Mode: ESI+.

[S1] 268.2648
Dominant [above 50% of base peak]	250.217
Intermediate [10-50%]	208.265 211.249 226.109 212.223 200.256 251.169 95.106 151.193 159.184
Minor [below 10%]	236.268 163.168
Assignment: Ion formula probably C17H34NO+. A better scan would help confirm this. Much of the strong signal is not assigned to this ion. Eluted at 7.5 min.

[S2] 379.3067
Dominant [above 50% of base peak]	133.087 [C6H13O3+]
Intermediate [10-50%]	177.113 [C8H17O4+] 239.150 [C10H23O6+]
Minor [below 10%]	195.125 151.096 [C6H15O4+] 99.117 [C7H15+] 117.091 [C6H13O2+]
Assignment: [M+H]+ of C20H42O6; a weak lead is 2-[2-[2-[2-(2-decoxyethoxy)ethoxy]ethoxy]ethoxy]ethanol, CCCCCCCCCCOCCOCCOCCOCCOCCO or something close to it. Class: Organooxygen compounds. (p = 0.58). Eluted at 6.3 min.
Ranked candidates for C20H42O6 [M+H]+: 2-[2-[2-[2-(2-decoxyethoxy)ethoxy]ethoxy]ethoxy]ethanol, CCCCCCCCCCOCCOCCOCCOCCOCCO, p=58% | CCCCCCC(C)CCOCCOCCOCCOCCOCCO, p=3% | CCCCCC(C)CCCOCCOCCOCCOCCOCCO, p=3% | other, p=36%

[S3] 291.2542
Dominant [above 50% of base peak]	151.097 [C6H15O4+] 133.086
Intermediate [10-50%]	150.139
Minor [below 10%]	263.069 219.079 175.905
Assignment: Likely formula C16H34O4 ([M+H]+, ion C16H35O4+). (p = 0.83). Eluted at 6.6 min.

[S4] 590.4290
Dominant [above 50% of base peak]	133.087 291.233 [C19H31O2+]
Intermediate [10-50%]	247.207 [C17H27O+] 165.092 [C10H13O2+] 177.113 121.065 [C8H9O+] 209.118 [C12H17O3+]
Minor [below 10%]	147.081 [C10H11O+] 573.409 335.260 149.097 [C10H13O+] 447.264
Assignment: [M+NH4]+ of C31H56O9; a weak lead is CCCCCCCCCc1ccc(OCCOCCOCCOCCOCCOCCOCCOCCO)cc1 or something close to it. (p = 0.52). Eluted at 7.2 min.
Ranked candidates for C31H56O9 [M+NH4]+: CCCCCCCCCc1ccc(OCCOCCOCCOCCOCCOCCOCCOCCO)cc1, p=29% | CCC(C)CCC(CC)c1ccc(OCCOCCOCCOCCOCCOCCOCCOCCO)cc1, p=4% | CCCCCCC(C)(C)c1ccc(OCCOCCOCCOCCOCCOCCOCCOCCO)cc1, p=4% | CCCCC(CCCC)c1ccc(OCCOCCOCCOCCOCCOCCOCCOCCO)cc1, p=3% | other, p=60%

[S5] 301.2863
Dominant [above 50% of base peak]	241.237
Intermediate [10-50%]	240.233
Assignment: Ion formula probably C17H37N2O2+. Much of the strong signal is not assigned to this ion. Eluted at 5.3 min.

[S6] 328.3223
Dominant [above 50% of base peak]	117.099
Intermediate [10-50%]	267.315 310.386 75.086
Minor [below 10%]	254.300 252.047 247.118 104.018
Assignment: Ion formula probably C20H42NO2+. Much of the strong signal is not assigned to this ion. Eluted at 7.6 min.

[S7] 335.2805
Dominant [above 50% of base peak]	133.087
Intermediate [10-50%]	195.124 [C8H19O5+] 151.097 [C6H15O4+] 177.113
Minor [below 10%]	107.071 [C4H11O3+] 335.278 [C18H39O5+ precursor] 141.164 [C10H21+]
Assignment: [M+H]+ of C18H38O5; a weak lead is 2-[2-[2-(2-decoxyethoxy)ethoxy]ethoxy]ethanol, CCCCCCCCCCOCCOCCOCCOCCO or something close to it. Class: Organooxygen compounds. (p = 0.63). Eluted at 6.5 min.
Ranked candidates for C18H38O5 [M+H]+: 2-[2-[2-(2-decoxyethoxy)ethoxy]ethoxy]ethanol, CCCCCCCCCCOCCOCCOCCOCCO, p=63% | 2-[2-[2-[2-(8-methylnonoxy)ethoxy]ethoxy]ethoxy]ethanol, CC(C)CCCCCCCOCCOCCOCCOCCO, p=5% | other, p=32%

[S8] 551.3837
Dominant [above 50% of base peak]	492.310 [C29H43NNaO4+] 146.982
Intermediate [10-50%]	346.335 [C23H42N2+•] 551.384 [C32H52N2NaO4+ precursor]
Minor [below 10%]	368.318 [C22H42NO3+] 104.108 [C5H14NO+]
Assignment: Ion formula probably C32H52N2NaO4+. Another ion of the same compound would help confirm this. (p = 0.60). Eluted at 7.6 min.

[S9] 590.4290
Dominant [above 50% of base peak]	133.087 291.233 [C19H31O2+]
Intermediate [10-50%]	247.207 [C17H27O+] 590.435 [C31H60NO9+ precursor] 165.092 [C10H13O2+] 177.113 121.065 [C8H9O+] 209.118 [C12H17O3+] 147.081 [C10H11O+]
Minor [below 10%]	335.262 149.097 [C10H13O+] 273.225
Assignment: [M+NH4]+ of C31H56O9; a weak lead is CCCCCCCCCc1ccc(OCCOCCOCCOCCOCCOCCOCCOCCO)cc1 or something close to it. (p = 0.52). Eluted at 6.8 min.
Ranked candidates for C31H56O9 [M+NH4]+: CCCCCCCCCc1ccc(OCCOCCOCCOCCOCCOCCOCCOCCO)cc1, p=29% | CCC(C)CCC(CC)c1ccc(OCCOCCOCCOCCOCCOCCOCCOCCO)cc1, p=4% | CCCCCCC(C)(C)c1ccc(OCCOCCOCCOCCOCCOCCOCCOCCO)cc1, p=4% | CCCCC(CCCC)c1ccc(OCCOCCOCCOCCOCCOCCOCCOCCO)cc1, p=3% | other, p=60%

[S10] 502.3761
Dominant [above 50% of base peak]	133.087 291.232 165.092 [C10H13O2+]
Intermediate [10-50%]	359.208 [C18H31O7+] 121.065 [C8H9O+] 247.207 [C17H27O+] 177.113 209.119 [C12H17O3+] 264.270 [C18H34N+]
Minor [below 10%]	271.154 485.350 [C27H49O7+] 170.913 149.097 [C10H13O+] 221.140
Assignment: [M+NH4]+ of C27H48O7; a weak lead is CCCCCCCCCc1ccc(OCCOCCOCCOCCOCCOCCO)cc1 or something close to it. Class: Benzene and substituted derivatives. (p = 0.51). Eluted at 5.5 min.
Ranked candidates for C27H48O7 [M+NH4]+: CCCCCCCCCc1ccc(OCCOCCOCCOCCOCCOCCO)cc1, p=37% | CCCCCCC(C)(C)c1ccc(OCCOCCOCCOCCOCCOCCO)cc1, p=29% | CCC(C)CCC(CC)c1ccc(OCCOCCOCCOCCOCCOCCO)cc1, p=4% | other, p=30%

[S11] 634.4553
Dominant [above 50% of base peak]	133.087 [C6H13O3+] 291.233 [C19H31O2+] 247.207 [C17H27O+]
Intermediate [10-50%]	165.092 [C10H13O2+] 177.113 [C8H17O4+] 121.065 [C8H9O+] 209.118 [C12H17O3+] 147.081 [C10H11O+]
Minor [below 10%]	131.070 [C6H11O3+] 191.107 [C12H15O2+] 163.112 [C11H15O+] 167.108 [C10H15O2+] 149.096 [C10H13O+] 335.261
Assignment: Tentatively Nonoxynol-9, CCCCCCCCCc1ccc(OCCOCCOCCOCCOCCOCCOCCOCCOCCO)cc1 (C33H60O10, [M+NH4]+). Class: Phenol ethers. (p = 0.52). Eluted at 7.2 min.
Ranked candidates for C33H60O10 [M+NH4]+: Nonoxynol-9, CCCCCCCCCc1ccc(OCCOCCOCCOCCOCCOCCOCCOCCOCCO)cc1, p=52% | CCC(C)CCC(CC)c1ccc(OCCOCCOCCOCCOCCOCCOCCOCCOCCO)cc1, p=7% | CCC(C)CC(C)(CC)c1ccc(OCCOCCOCCOCCOCCOCCOCCOCCOCCO)cc1, p=6% | CCCCCCC(C)(C)c1ccc(OCCOCCOCCOCCOCCOCCOCCOCCOCCO)cc1, p=5% | other, p=30%

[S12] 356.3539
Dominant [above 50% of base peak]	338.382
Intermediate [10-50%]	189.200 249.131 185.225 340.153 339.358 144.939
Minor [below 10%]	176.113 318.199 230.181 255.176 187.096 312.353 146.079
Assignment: Ion formula probably C22H46NO2+. Much of the strong signal is not assigned to this ion. Eluted at 5.7 min.

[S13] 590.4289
Dominant [above 50% of base peak]	133.087 291.233 [C19H31O2+] 247.206 [C17H27O+]
Intermediate [10-50%]	165.092 [C10H13O2+] 121.065 [C8H9O+] 177.113 147.081 [C10H11O+] 209.118 [C12H17O3+] 273.222 [C19H29O+]
Minor [below 10%]	131.071 [C6H11O3+] 257.762 445.788 233.906 160.007
Assignment: [M+NH4]+ of C31H56O9; a weak lead is CCCCCCCCCc1ccc(OCCOCCOCCOCCOCCOCCOCCOCCO)cc1 or something close to it. (p = 0.52). Eluted at 5.6 min.
Ranked candidates for C31H56O9 [M+NH4]+: CCCCCCCCCc1ccc(OCCOCCOCCOCCOCCOCCOCCOCCO)cc1, p=29% | CCC(C)CCC(CC)c1ccc(OCCOCCOCCOCCOCCOCCOCCOCCO)cc1, p=4% | CCCCCCC(C)(C)c1ccc(OCCOCCOCCOCCOCCOCCOCCOCCO)cc1, p=4% | CCCCC(CCCC)c1ccc(OCCOCCOCCOCCOCCOCCOCCOCCO)cc1, p=3% | other, p=60%

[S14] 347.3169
Dominant [above 50% of base peak]	151.097 [C6H15O4+]
Intermediate [10-50%]	133.087 311.307
Minor [below 10%]	107.071 [C4H11O3+] 298.314 97.102 [C7H13+] 302.229 118.087 233.221 122.082 211.205 298.229
Assignment: Likely formula C20H42O4 ([M+H]+, ion C20H43O4+). A better scan would help confirm this. (p = 0.76). Eluted at 6.7 min.
Ranked candidates for C20H42O4 [M+H]+: 2-[2-(2-tetradecoxyethoxy)ethoxy]ethanol, CCCCCCCCCCCCCCOCCOCCOCCO, p=24% | 2-[2-(2-tetradecan-2-yloxyethoxy)ethoxy]ethanol, CCCCCCCCCCCCC(C)OCCOCCOCCO, p=7% | 2-[2-(2-tetradecan-5-yloxyethoxy)ethoxy]ethanol, CCCCCCCCCC(CCCC)OCCOCCOCCO, p=3% | 1-(3-hydroxypropoxy)-3-tetradecoxypropan-2-ol, CCCCCCCCCCCCCCOCC(O)COCCCO, p=3% | other, p=63%

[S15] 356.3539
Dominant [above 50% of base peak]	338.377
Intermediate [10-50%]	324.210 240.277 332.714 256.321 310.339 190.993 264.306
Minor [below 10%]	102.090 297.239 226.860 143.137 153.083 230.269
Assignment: Ion formula probably C22H46NO2+. Much of the strong signal is not assigned to this ion. Eluted at 5.2 min.

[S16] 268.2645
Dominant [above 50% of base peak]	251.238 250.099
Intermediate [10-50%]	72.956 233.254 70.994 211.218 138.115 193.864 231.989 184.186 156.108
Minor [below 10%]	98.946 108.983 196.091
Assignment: Composition C17H34NO+; not identified further. Much of the strong signal is not assigned to this ion. Eluted at 6.2 min.

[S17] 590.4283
Dominant [above 50% of base peak]	133.087 291.233 [C19H31O2+]
Intermediate [10-50%]	247.207 [C17H27O+] 165.092 [C10H13O2+] 177.113 121.065 [C8H9O+] 147.081 [C10H11O+] 209.118 [C12H17O3+]
Minor [below 10%]	590.435 [C31H60NO9+ precursor] 531.247 131.071 [C6H11O3+] 447.263 273.223 [C19H29O+] 149.097 [C10H13O+]
Assignment: [M+NH4]+ of C31H56O9; a weak lead is CCCCCCCCCc1ccc(OCCOCCOCCOCCOCCOCCOCCOCCO)cc1 or something close to it. Class: Phenol ethers. (p = 0.52). Eluted at 6.7 min.
Ranked candidates for C31H56O9 [M+NH4]+: CCCCCCCCCc1ccc(OCCOCCOCCOCCOCCOCCOCCOCCO)cc1, p=40% | CCCCCCC(C)(C)c1ccc(OCCOCCOCCOCCOCCOCCOCCOCCO)cc1, p=8% | CCCCC(CCCC)c1ccc(OCCOCCOCCOCCOCCOCCOCCOCCO)cc1, p=4% | CCC(C)CCC(CC)c1ccc(OCCOCCOCCOCCOCCOCCOCCOCCO)cc1, p=4% | other, p=44%

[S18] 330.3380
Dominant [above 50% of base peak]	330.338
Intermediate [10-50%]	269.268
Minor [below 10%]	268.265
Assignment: Composition C20H44NO2+; not identified further. A better scan would help confirm this. Eluted at 7.5 min.

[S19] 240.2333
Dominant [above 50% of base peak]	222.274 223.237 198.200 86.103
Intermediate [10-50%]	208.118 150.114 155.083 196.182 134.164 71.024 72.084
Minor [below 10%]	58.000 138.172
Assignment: Ion formula probably C15H30NO+. A better scan would help confirm this. Much of the strong signal is not assigned to this ion. Eluted at 5.7 min.

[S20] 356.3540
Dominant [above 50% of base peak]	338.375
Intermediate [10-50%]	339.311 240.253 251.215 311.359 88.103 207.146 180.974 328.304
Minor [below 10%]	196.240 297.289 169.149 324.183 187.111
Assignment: Composition C22H46NO2+; not identified further. A better scan would help confirm this. Much of the strong signal is not assigned to this ion. Eluted at 5.4 min.

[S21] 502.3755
Dominant [above 50% of base peak]	133.086 291.234 165.092 [C10H13O2+]
Intermediate [10-50%]	359.208 [C18H31O7+] 121.065 [C8H9O+] 247.206 [C17H27O+] 177.113 209.119 [C12H17O3+] 264.269 [C18H34N+]
Minor [below 10%]	271.154 [C14H23O5+] 485.351 [C27H49O7+] 147.081 [C10H11O+] 338.046 315.181 [C16H27O6+]
Assignment: [M+NH4]+ of C27H48O7; a weak lead is CCCCCCCCCc1ccc(OCCOCCOCCOCCOCCOCCO)cc1 or something close to it. Class: Benzene and substituted derivatives. (p = 0.51). Eluted at 6.4 min.
Ranked candidates for C27H48O7 [M+NH4]+: CCCCCCCCCc1ccc(OCCOCCOCCOCCOCCOCCO)cc1, p=37% | CCCCCCC(C)(C)c1ccc(OCCOCCOCCOCCOCCOCCO)cc1, p=29% | CCC(C)CCC(CC)c1ccc(OCCOCCOCCOCCOCCOCCO)cc1, p=4% | other, p=30%

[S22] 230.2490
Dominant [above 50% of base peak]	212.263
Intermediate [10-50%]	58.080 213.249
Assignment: Ion formula probably C14H32NO+. Much of the strong signal is not assigned to this ion. Eluted at 6.0 min.

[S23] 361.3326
Dominant [above 50% of base peak]	151.097 [C6H15O4+] 133.087
Intermediate [10-50%]	107.070 [C4H11O3+]
Minor [below 10%]	97.102 [C7H13+]
Assignment: [M+H]+ of C21H44O4; a weak lead is 2-[2-(2-pentadecoxyethoxy)ethoxy]ethanol, CCCCCCCCCCCCCCCOCCOCCOCCO or something close to it. Class: Organooxygen compounds. (p = 0.52). Eluted at 7.3 min.
Ranked candidates for C21H44O4 [M+H]+: 2-[2-(2-pentadecoxyethoxy)ethoxy]ethanol, CCCCCCCCCCCCCCCOCCOCCOCCO, p=40% | other, p=60%

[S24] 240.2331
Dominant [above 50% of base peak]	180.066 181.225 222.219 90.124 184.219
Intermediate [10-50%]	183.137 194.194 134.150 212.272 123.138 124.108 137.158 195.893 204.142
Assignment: Ion formula probably C15H30NO+. Much of the strong signal is not assigned to this ion. Eluted at 5.9 min.

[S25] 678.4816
Dominant [above 50% of base peak]	133.086 [C6H13O3+] 291.233 [C19H31O2+] 247.206 [C17H27O+]
Intermediate [10-50%]	177.113 [C8H17O4+] 165.091 [C10H13O2+] 121.065 [C8H9O+] 147.082 [C10H11O+]
Minor [below 10%]	131.071 [C6H11O3+] 209.118 [C12H17O3+] 149.096 [C10H13O+] 273.223 [C19H29O+] 461.699 211.134 [C12H19O3+] 335.258
Assignment: [M+NH4]+ of C35H64O11; a weak lead is CCCCCCCCCc1ccc(OCCOCCOCCOCCOCCOCCOCCOCCOCCOCCO)cc1 or something close to it. Class: Phenol ethers. (p = 0.52). Eluted at 6.9 min.
Ranked candidates for C35H64O11 [M+NH4]+: CCCCCCCCCc1ccc(OCCOCCOCCOCCOCCOCCOCCOCCOCCOCCO)cc1, p=34% | CC(C)CC(C)CC(C)c1ccc(OCCOCCOCCOCCOCCOCCOCCOCCOCCOCCO)cc1, p=6% | CCC(C)CCC(CC)c1ccc(OCCOCCOCCOCCOCCOCCOCCOCCOCCOCCO)cc1, p=6% | CCCCCCC(C)(C)c1ccc(OCCOCCOCCOCCOCCOCCOCCOCCOCCOCCO)cc1, p=4% | CC(C)CCCCCCc1ccc(OCCOCCOCCOCCOCCOCCOCCOCCOCCOCCO)cc1, p=3% | other, p=47%

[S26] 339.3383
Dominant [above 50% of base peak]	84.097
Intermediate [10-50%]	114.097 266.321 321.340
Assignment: Ion formula probably C21H43N2O+. A better scan would help confirm this. Much of the strong signal is not assigned to this ion. Eluted at 7.0 min.

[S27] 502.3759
Dominant [above 50% of base peak]	133.087 291.233 165.092 [C10H13O2+]
Intermediate [10-50%]	121.065 [C8H9O+] 247.207 [C17H27O+] 359.208 [C18H31O7+] 209.118 [C12H17O3+] 177.113 264.270 [C18H34N+] 147.082 [C10H11O+] 315.184
Minor [below 10%]	271.157 335.263 336.057
Assignment: [M+NH4]+ of C27H48O7; a weak lead is CCCCCCCCCc1ccc(OCCOCCOCCOCCOCCOCCO)cc1 or something close to it. Class: Benzene and substituted derivatives. (p = 0.51). Eluted at 6.0 min.
Ranked candidates for C27H48O7 [M+NH4]+: CCCCCCCCCc1ccc(OCCOCCOCCOCCOCCOCCO)cc1, p=37% | CCCCCCC(C)(C)c1ccc(OCCOCCOCCOCCOCCOCCO)cc1, p=29% | CCC(C)CCC(CC)c1ccc(OCCOCCOCCOCCOCCOCCO)cc1, p=4% | other, p=30%

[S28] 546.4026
Dominant [above 50% of base peak]	133.087 291.233 [C19H31O2+]
Intermediate [10-50%]	247.207 [C17H27O+] 165.092 [C10H13O2+] 121.065 [C8H9O+] 209.118 [C12H17O3+] 177.114 147.081 [C10H11O+] 403.237
Minor [below 10%]	359.208 [C18H31O7+] 470.374 324.011 497.327 184.075
Assignment: [M+NH4]+ of C29H52O8; a weak lead is CCCCCCCCCc1ccc(OCCOCCOCCOCCOCCOCCOCCO)cc1 or something close to it. (p = 0.51). Eluted at 5.6 min.
Ranked candidates for C29H52O8 [M+NH4]+: CCCCCCCCCc1ccc(OCCOCCOCCOCCOCCOCCOCCO)cc1, p=21% | CCCCCCC(C)(C)c1ccc(OCCOCCOCCOCCOCCOCCOCCO)cc1, p=17% | other, p=62%

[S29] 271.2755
Dominant [above 50% of base peak]	240.233 [C15H30NO+] 271.276 [C16H35N2O+ precursor]
Intermediate [10-50%]	254.249 [C16H32NO+]
Assignment: [M+H]+ of C16H34N2O; a weak lead is N-[3-(methylamino)propyl]dodecanamide, CCCCCCCCCCCC(=O)NCCCNC or something close to it. (p = 0.67). Eluted at 5.9 min.
Ranked candidates for C16H34N2O [M+H]+: N-[3-(methylamino)propyl]dodecanamide, CCCCCCCCCCCC(=O)NCCCNC, p=67% | other, p=33%

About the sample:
Species: Homo sapiens
Acquired on: LTQ Orbitrap Velos
Strain: HEK293T
Material: cells
Treatment: viral protein NSP13 plasmid
Time: 48 h
Data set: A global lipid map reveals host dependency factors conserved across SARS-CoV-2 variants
